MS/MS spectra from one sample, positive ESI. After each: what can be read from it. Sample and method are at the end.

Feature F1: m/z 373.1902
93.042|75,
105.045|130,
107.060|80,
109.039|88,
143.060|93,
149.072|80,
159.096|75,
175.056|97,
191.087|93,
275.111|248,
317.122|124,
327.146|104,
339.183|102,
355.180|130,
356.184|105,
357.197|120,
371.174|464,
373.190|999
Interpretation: Losses from the precursor: H2O to 355.180. Low-mass fragments fit 109.039 C5H5N2O+, 107.060 C6H7N2+. Eluted at 1.5 min.

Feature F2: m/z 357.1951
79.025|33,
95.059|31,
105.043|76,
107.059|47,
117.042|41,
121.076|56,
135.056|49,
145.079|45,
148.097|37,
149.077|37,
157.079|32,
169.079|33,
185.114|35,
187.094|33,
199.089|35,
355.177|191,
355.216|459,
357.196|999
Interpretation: Low-mass fragments fit 148.097 C6H14NO3+. Eluted at 1.6 min.

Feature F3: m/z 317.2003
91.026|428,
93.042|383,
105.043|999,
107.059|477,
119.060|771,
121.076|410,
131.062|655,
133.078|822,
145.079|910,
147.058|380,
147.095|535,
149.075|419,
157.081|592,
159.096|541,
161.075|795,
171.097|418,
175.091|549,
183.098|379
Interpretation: Low-mass fragments fit 119.060 C7H7N2+. Eluted at 1.7 min.

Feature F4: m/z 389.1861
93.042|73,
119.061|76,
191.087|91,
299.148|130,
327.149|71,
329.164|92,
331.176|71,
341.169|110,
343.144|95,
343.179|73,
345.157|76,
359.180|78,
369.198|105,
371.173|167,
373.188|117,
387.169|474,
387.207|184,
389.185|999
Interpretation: Losses from the precursor: C2H6O to 343.144, C2H4O2 to 329.164. Low-mass fragments fit 119.061 C7H7N2+. Eluted at 1.7 min.

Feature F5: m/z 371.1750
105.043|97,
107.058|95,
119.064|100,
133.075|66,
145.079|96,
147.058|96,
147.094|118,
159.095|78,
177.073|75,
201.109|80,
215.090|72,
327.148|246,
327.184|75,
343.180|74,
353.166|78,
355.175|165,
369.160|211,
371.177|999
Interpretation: Losses from the precursor: CO to 343.180, CO2 to 327.184. Eluted at 1.9 min.

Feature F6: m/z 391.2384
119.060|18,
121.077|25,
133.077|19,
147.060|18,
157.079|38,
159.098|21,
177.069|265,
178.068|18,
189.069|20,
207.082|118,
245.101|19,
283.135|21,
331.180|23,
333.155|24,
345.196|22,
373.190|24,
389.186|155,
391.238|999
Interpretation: Low-mass fragments fit 119.060 C7H7N2+. Eluted at 1.9 min.

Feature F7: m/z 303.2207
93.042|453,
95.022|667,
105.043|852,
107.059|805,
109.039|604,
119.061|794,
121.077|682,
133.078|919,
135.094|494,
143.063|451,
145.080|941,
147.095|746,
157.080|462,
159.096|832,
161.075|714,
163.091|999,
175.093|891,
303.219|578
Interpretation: Not annotated. Eluted at 1.9 min.

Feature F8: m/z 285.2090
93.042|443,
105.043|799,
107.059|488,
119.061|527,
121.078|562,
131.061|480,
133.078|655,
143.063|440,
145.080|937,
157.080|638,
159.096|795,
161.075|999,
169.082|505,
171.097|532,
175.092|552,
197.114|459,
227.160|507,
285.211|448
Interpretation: Low-mass fragments fit 119.061 C7H7N2+. Eluted at 1.9 min.

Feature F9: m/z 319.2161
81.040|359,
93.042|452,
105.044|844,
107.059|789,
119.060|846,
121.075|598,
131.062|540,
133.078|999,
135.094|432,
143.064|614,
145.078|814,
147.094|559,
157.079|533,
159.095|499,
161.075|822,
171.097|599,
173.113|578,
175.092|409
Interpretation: Low-mass fragments fit 119.060 C7H7N2+. Eluted at 1.9 min.

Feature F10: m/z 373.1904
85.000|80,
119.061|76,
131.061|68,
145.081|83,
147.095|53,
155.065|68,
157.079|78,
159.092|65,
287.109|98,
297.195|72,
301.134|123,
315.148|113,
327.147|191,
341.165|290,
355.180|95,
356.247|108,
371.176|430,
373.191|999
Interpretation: Losses from the precursor: H2O to 355.180, CH4O to 341.165, C2H6O to 327.147. Low-mass fragments fit 119.061 C7H7N2+. Eluted at 2.0 min.

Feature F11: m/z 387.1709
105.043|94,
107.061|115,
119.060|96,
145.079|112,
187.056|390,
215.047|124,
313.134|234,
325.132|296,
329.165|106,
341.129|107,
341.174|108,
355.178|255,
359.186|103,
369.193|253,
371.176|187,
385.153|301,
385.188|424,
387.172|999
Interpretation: Losses from the precursor: C2H6O to 341.129. Low-mass fragments fit 119.060 C7H7N2+, 107.061 C6H7N2+. Eluted at 2.0 min.

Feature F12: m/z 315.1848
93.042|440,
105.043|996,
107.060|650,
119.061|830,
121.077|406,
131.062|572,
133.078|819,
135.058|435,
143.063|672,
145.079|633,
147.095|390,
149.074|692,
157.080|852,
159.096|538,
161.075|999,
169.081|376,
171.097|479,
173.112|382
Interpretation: Low-mass fragments fit 119.061 C7H7N2+. Eluted at 2.1 min.

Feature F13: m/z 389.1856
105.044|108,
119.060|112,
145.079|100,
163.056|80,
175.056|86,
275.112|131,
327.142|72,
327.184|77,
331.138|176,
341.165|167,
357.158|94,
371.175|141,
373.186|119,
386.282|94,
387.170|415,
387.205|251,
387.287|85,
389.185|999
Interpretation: Losses from the precursor: H2O to 371.175, CH4O to 357.158. Low-mass fragments fit 119.060 C7H7N2+, 105.044 C6H5N2+. Eluted at 2.1 min.

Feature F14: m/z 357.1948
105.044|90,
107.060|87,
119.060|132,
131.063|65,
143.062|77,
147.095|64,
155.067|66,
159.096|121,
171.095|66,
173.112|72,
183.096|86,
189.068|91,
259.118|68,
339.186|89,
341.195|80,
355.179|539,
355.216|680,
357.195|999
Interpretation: Low-mass fragments fit 119.060 C7H7N2+, 107.060 C6H7N2+. Eluted at 2.2 min.

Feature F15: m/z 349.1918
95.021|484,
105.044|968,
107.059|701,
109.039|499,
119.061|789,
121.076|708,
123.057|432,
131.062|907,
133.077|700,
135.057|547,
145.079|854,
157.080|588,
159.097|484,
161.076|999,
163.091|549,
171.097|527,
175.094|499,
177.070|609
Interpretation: Low-mass fragments fit 119.061 C7H7N2+. Eluted at 2.2 min.

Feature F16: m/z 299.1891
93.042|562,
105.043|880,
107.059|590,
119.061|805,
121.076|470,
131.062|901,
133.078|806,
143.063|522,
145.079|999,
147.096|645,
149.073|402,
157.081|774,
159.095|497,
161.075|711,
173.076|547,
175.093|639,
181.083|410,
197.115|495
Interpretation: No confident match or formula. Eluted at 2.3 min.

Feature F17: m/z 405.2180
327.183|163 "C20H25NO3+•",
345.194|47,
357.160|53 "C23H21N2O2+ loss of C2H8O",
371.174|53,
373.190|999 "C24H25N2O2+ loss of CH4O",
374.195|213,
375.201|54,
403.203|106,
405.218|445 "C25H29N2O3+ (precursor)"
Interpretation: Best ion formula, uncertain: C25H29N2O3+. Another ion of the same compound would help confirm this. Confidence 0.70. Eluted at 2.4 min.

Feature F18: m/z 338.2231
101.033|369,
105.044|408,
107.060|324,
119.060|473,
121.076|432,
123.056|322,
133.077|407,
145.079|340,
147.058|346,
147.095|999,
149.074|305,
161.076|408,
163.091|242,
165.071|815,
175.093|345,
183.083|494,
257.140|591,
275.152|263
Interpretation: Low-mass fragments fit 123.056 C6H7N2O+, 119.060 C7H7N2+. Eluted at 2.5 min.

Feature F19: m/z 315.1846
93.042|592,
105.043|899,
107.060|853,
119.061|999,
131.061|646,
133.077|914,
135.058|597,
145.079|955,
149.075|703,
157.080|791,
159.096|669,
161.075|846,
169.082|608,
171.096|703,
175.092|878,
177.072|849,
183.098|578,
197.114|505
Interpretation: Low-mass fragments fit 119.061 C7H7N2+. Eluted at 2.5 min.

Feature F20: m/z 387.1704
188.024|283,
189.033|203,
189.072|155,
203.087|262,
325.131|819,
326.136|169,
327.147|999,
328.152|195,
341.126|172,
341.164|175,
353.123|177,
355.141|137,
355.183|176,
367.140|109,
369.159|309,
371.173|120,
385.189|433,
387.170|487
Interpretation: Likely metal adduct ion. Confidence 0.51. Eluted at 2.5 min.

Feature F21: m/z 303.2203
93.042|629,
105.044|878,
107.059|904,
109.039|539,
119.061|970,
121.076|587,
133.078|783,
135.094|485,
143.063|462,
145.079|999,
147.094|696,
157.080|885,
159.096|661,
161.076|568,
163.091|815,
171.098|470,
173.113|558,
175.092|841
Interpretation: No confident match or formula. Eluted at 2.6 min.

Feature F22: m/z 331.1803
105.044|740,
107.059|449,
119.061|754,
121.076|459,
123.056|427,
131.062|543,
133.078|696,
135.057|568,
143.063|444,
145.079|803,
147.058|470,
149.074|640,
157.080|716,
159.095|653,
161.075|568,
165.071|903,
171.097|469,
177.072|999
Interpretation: Low-mass fragments fit 119.061 C7H7N2+. Eluted at 2.7 min.

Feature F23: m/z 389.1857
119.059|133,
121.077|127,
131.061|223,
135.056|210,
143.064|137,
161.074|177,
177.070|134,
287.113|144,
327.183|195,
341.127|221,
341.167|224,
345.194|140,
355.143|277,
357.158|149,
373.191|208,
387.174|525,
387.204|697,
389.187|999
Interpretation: Losses from the precursor: CH4O to 357.158. Eluted at 2.7 min.

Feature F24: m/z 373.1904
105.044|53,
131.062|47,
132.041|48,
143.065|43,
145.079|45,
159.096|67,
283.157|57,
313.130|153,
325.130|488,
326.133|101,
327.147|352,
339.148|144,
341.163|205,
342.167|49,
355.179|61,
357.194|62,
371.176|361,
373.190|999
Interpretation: Losses from the precursor: H2O to 355.179, CH4O to 341.163, C2H6O to 327.147. Eluted at 2.7 min.

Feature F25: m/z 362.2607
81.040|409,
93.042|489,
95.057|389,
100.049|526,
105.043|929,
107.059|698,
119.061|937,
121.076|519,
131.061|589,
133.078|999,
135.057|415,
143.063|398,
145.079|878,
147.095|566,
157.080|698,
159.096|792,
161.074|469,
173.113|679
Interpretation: Low-mass fragments fit 119.061 C7H7N2+. Eluted at 2.7 min.

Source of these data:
Species: Lobophytum sp.
MS platform: maXis
Study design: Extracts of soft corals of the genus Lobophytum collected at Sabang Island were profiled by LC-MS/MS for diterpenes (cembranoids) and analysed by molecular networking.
Material: soft coral extract
Study: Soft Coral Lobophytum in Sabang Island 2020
Keywords: Soft Coral, Diterpene, Cembranoids
